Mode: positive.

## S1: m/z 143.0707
55.0552   89 C4H7+
69.0708   78 C5H9+
71.0500   21 C4H7O+
79.0551   21 C6H7+
80.9404   27
83.0499   27 C5H7O+
83.0863   83
84.9605   75
97.0655   83 C6H9O+
97.1019   100
120.0241   36
125.0603   35 C7H9O2+
125.0715   25
125.0966   42
What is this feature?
Ion C7H11O3+, likely [M+H]+ of C7H10O3; structure open. tR 470 s.

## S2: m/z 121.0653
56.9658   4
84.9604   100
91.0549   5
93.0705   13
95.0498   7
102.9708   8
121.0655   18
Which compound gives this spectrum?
The ion is C8H9O+. This scan alone may not settle the call. Some main peaks are unassigned, so the spectrum may be mixed. tR 464 s.

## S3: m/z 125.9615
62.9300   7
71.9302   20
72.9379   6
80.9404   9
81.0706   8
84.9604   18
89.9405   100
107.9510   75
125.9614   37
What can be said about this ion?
Likely inorganic or metal-containing ion. tR 466 s.

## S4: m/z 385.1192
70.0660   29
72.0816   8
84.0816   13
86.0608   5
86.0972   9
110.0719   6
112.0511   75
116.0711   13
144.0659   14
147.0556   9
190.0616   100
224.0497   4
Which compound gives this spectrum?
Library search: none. Ranked ion formulas (unconfirmed): C15H21N4O6S+ 0.10. By mass alone: 144.0659 C6H10NO3+, 116.0711 C5H10NO2+, 86.0972 C5H12N+, 84.0816 C5H10N+, 72.0816 C4H10N+, 70.0660 C4H8N+. Commonly read as 70.0660 (proline immonium), though other structures fit. tR 472 s.

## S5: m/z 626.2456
112.0874   5 C5H10N3+
158.0928   7 C6H12N3O2+
175.1195   15 C6H15N4O2+
181.0976   4 C9H13N2O2+
197.1406   4 C9H17N4O+
241.1301   9
295.0945   42
313.1049   4
323.0895   7
340.1161   5
341.1000   19
566.2116   5 C25H28N9O7+
609.2175   4 C26H29N10O8+
626.2445   100 precursor
Annotation?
Ion C26H32N11O8+, likely [M+H]+ of C26H31N11O8; structure open. tR 468 s.
Ranked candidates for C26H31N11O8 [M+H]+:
- N=C(N)NCCCC(NC(=O)CCC(NC(=O)c1ccc(N(C=O)Cc2cnc3nc(N)[nH]c(=O)c3n2)cc1)C(=O)O)C(=O)O (in silico), p=0.15
- something else, p=0.85

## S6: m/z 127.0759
57.0345   19 C3H5O+
57.0709   19 C4H9+
67.0551   40 C5H7+
69.0707   19 C5H9+
71.0500   24 C4H7O+
79.0550   18 C6H7+
81.0343   14 C5H5O+
81.0706   100 C6H9+
83.0499   16 C5H7O+
85.0655   39 C5H9O+
109.0290   26
109.0654   37 C7H9O+
109.1017   79
127.0759   27 precursor
Best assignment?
Ion C7H11O2+, likely [M+H]+ of C7H10O2; structure open. tR 461 s.

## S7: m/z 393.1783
70.0660   75 C4H8N+
76.0402   15 C2H6NO2+
84.0815   100 C5H10N+
86.0972   13 C5H12N+
116.0711   19 C5H10NO2+
130.0868   27 C6H12NO2+
133.0612   15 C4H9N2O3+
149.0238   12 C8H5O3+
264.0987   18 C12H14N3O4+
330.1458   31 C17H20N3O4+
340.1303   13 C18H18N3O4+
357.1570   12 C18H21N4O4+
376.1512   53 C18H22N3O6+
393.1777   42 precursor
Best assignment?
Ion C18H25N4O6+, likely [M+H]+ of C18H24N4O6; structure open. tR 468 s.

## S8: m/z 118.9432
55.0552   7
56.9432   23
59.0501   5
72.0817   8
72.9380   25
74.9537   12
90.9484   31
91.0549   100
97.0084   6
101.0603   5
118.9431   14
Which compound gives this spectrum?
Probably not a sample metabolite as such: iron adduct ion, FeCH3O3+. tR 465 s.

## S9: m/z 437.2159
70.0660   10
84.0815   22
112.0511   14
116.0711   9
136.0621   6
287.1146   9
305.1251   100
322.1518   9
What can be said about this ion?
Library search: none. Formula: undetermined. By mass alone: 116.0711 C5H10NO2+, 84.0815 C5H10N+, 70.0660 C4H8N+. Commonly read as 84.0815 (lysine or pipecolate immonium), though other structures fit. tR 460 s.

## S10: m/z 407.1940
70.0660   38 C4H8N+
72.0816   12 C4H10N+
84.0452   11 C4H6NO+
84.0815   22 C5H10N+
86.0972   13 C5H12N+
116.0711   17 C5H10NO2+
242.1294   17 C14H16N3O+
284.1401   15 C16H18N3O2+
317.1619   13 C16H21N4O3+
329.1616   54 C17H21N4O3+
347.1721   100 C17H23N4O4+
371.1723   34 C19H23N4O4+
389.1829   36 C19H25N4O5+
407.1909   15 precursor
Which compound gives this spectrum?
Ion formula probably C19H27N4O6+. tR 462 s.

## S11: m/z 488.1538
70.0660   9 C4H8N+
84.0815   5 C5H10N+
86.0356   6
120.0448   21 C7H6NO+
176.0570   13
194.0676   100
217.1187   6
271.0830   20
299.0775   5
313.1048   24
317.0885   17 C14H13N4O5+
341.0999   23
359.1101   8 C15H15N6O5+
488.1530   32 precursor
What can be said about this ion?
Ion formula probably C20H22N7O8+. tR 464 s.

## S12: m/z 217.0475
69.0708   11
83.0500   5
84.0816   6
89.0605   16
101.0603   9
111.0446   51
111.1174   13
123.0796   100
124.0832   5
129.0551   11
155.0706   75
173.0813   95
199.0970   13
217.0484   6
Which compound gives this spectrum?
The ion is C10H10NaO4+. Another ion of the same compound would help confirm this. Some main peaks are unassigned, so the spectrum may be mixed. tR 471 s.

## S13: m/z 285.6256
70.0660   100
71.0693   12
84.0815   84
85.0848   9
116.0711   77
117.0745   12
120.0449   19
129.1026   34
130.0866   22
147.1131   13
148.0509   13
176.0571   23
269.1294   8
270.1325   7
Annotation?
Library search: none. Formula: undetermined. By mass alone: 84.0815 C5H10N+, 70.0660 C4H8N+. Commonly read as 84.0815 (lysine or pipecolate immonium), 70.0660 (proline immonium), though other structures fit. tR 469 s.

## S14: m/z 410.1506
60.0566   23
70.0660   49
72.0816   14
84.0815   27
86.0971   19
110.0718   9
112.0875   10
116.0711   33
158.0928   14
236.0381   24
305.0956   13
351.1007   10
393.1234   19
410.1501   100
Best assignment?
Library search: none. Ranked ion formulas (unconfirmed): C25H20N3O3+ 0.83; C17H24N5O5S+ 0.17. If right, neutral C25H19N3O3, [M+H]+. Under C25H20N3O3+: main product ions: 393.1234 C25H17N2O3+, 116.0711 C5H10NO2+, 112.0875 C5H10N3+, 110.0718 C5H8N3+, 84.0815 C5H10N+, 70.0660 C4H8N+. tR 462 s.

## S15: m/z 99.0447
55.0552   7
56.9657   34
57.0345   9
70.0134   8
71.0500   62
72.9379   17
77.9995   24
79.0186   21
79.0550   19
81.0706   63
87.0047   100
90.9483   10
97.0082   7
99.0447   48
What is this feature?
Ion formula probably C5H7O2+. Some main peaks are unassigned, so the spectrum may be mixed. tR 465 s.

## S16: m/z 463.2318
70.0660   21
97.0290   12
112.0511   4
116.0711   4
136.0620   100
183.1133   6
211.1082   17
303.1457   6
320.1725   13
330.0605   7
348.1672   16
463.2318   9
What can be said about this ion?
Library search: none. Formula: undetermined. By mass alone: 97.0290 C5H5O2+, 70.0660 C4H8N+. Commonly read as 70.0660 (proline immonium), though other structures fit. tR 461 s.

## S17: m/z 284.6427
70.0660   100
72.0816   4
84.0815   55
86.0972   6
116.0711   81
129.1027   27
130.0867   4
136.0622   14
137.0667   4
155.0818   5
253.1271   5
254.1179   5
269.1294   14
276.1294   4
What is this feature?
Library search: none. Formula: undetermined. By mass alone: 84.0815 C5H10N+, 70.0660 C4H8N+. Commonly read as 84.0815 (lysine or pipecolate immonium), 70.0660 (proline immonium), though other structures fit. tR 468 s.

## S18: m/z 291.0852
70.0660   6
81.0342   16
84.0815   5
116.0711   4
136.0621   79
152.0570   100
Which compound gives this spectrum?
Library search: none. Formula: undetermined. By mass alone: 84.0815 C5H10N+, 81.0342 C5H5O+, 70.0660 C4H8N+. tR 468 s.

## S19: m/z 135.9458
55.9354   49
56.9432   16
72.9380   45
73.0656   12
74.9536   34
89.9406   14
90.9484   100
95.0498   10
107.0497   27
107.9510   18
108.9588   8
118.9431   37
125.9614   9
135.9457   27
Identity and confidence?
Likely inorganic or metal-containing ion. tR 465 s.

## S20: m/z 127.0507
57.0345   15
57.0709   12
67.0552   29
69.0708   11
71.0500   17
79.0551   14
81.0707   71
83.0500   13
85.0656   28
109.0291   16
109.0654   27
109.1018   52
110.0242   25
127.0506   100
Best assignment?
Ion C5H7N2O2+, likely [M+H]+ of C5H6N2O2; structure open. tR 464 s.

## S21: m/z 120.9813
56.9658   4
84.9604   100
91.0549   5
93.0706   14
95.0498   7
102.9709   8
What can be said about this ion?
Likely inorganic or metal-containing ion. tR 471 s.

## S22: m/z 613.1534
97.0291   86 C5H5O2+
136.0621   100 C5H6N5+
152.0571   47
181.0501   4
232.0833   6
348.0712   61
What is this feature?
Ion C20H26N10O11P+, likely [M+H]+ of C20H25N10O11P; structure open. tR 463 s.
Ranked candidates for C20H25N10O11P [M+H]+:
- Nc1nc2c(ncn2C2OC(CO)C(OP(=O)(O)OCC3OC(n4cnc5c(N)ncnc54)C(O)C3O)C2O)c(=O)[nH]1, p=0.14
- Nc1nc2c(ncn2C2OC(CO)C(O)C2OP(=O)(O)OCC2OC(n3cnc4c(N)ncnc43)C(O)C2O)c(=O)[nH]1, p=0.10
- Nc1nc2c(ncn2C2OC(COP(=O)(O)OC3C(CO)OC(n4cnc5c(N)ncnc54)C3O)C(O)C2O)c(=O)[nH]1, p=0.08
- something else, p=0.68

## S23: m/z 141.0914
56.9432   27
57.0345   22 C3H5O+
67.0552   43 C5H7+
71.0500   20 C4H7O+
72.9380   20
81.0707   62 C6H9+
95.0499   30 C6H7O+
95.0862   100 C7H11+
99.0450   17 C5H7O2+
113.9643   92
123.0810   23 C8H11O+
123.1173   19
131.9747   17
141.0916   26 precursor
Which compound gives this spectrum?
Ion C8H13O2+, likely [M+H]+ of C8H12O2; structure open. tR 468 s.

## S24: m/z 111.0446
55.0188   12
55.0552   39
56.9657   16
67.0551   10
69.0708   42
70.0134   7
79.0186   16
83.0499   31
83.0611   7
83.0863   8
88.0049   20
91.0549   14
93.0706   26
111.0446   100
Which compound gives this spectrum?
Ion C6H7O2+, likely [M+H]+ of C6H6O2; structure open. tR 467 s.

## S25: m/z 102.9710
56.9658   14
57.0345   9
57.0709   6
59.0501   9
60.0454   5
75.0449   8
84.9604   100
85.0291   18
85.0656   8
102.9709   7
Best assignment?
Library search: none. Formula: undetermined. Precursor loses H2O to 84.9604, CH2O2 to 56.9658. tR 470 s.

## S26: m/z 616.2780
70.0660   36 C4H8N+
86.0971   100 C5H12N+
101.0715   33 C4H9N2O+
116.0711   92 C5H10NO2+
239.0489   35
243.0803   28
256.0756   49
294.1454   57 C14H20N3O4+
310.1227   27
311.1722   87
328.1332   30
341.1649   40
369.1599   37
484.1873   28 C20H30N5O7S+
Best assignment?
Ion C25H42N7O9S+, likely [M+H]+ of C25H41N7O9S; structure open. tR 463 s.

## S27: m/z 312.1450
70.0660   8 C4H8N+
84.0815   7 C5H10N+
100.0763   6 C5H10NO+
101.0603   19 C5H9O2+
116.0711   8 C5H10NO2+
118.0867   100 C5H12NO2+
165.0550   19 C9H9O3+
195.0658   39 C10H11O4+
What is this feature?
Ion formula probably C15H22NO6+. tR 470 s.

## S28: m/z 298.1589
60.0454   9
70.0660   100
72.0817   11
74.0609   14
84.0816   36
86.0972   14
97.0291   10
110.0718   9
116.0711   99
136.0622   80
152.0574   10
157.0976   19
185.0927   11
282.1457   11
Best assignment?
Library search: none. Formula: undetermined. By mass alone: 116.0711 C5H10NO2+, 97.0291 C5H5O2+, 86.0972 C5H12N+, 84.0816 C5H10N+, 74.0609 C3H8NO+, 72.0817 C4H10N+, 70.0660 C4H8N+, 60.0454 C2H6NO+. Commonly read as 84.0816 (lysine or pipecolate immonium), 70.0660 (proline immonium), though other structures fit. tR 468 s.

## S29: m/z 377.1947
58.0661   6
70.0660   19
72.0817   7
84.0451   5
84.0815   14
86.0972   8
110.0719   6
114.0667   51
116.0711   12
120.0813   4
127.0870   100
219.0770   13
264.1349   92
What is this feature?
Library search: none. Formula: undetermined. By mass alone: 116.0711 C5H10NO2+, 114.0667 C4H8N3O+, 86.0972 C5H12N+, 84.0815 C5H10N+, 72.0817 C4H10N+, 70.0660 C4H8N+, 58.0661 C3H8N+. Commonly read as 70.0660 (proline immonium), though other structures fit. tR 462 s.

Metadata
Source: Mus musculus
MS platform: Q-Exactive
Study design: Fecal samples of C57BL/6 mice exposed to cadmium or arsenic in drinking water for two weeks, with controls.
Medium: drinking water
Material: feces
Method: nanoLC Q-Exactive positive DDA
Strain: C57BL/6
Time: 2 weeks exposure
Project: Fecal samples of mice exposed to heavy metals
